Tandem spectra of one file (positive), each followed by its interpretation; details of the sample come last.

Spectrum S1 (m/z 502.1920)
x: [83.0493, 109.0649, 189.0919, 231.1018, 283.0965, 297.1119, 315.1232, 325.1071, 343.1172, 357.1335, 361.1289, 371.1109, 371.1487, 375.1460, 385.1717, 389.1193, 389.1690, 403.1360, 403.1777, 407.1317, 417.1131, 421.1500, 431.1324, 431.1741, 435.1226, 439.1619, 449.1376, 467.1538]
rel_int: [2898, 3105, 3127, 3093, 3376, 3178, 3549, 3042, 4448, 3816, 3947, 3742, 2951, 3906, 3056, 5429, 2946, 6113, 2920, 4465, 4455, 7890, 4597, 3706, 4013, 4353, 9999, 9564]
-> The ion is C22H32NO12+. Observed at 4.5 min.

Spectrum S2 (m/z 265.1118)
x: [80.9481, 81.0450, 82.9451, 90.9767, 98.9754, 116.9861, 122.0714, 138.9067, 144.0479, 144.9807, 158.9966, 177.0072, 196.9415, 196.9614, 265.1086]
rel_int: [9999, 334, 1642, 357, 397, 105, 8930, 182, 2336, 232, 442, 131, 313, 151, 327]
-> The ion is C12H17N4OS+. Some main peaks are unassigned, so the spectrum may be mixed. Observed at 0.6 min.

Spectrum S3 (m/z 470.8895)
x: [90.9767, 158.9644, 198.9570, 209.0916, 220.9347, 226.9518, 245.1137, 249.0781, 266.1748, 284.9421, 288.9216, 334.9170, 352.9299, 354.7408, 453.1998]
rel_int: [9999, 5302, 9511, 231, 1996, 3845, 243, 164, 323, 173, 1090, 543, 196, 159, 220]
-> Reads as inorganic or metal-containing ion. Confidence 0.80. Observed at 0.6 min.

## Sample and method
Source given for the study: Ocean Environmental Samples
Mass spectrometer: Q Exactive
Method: Q Exactive
Dataset: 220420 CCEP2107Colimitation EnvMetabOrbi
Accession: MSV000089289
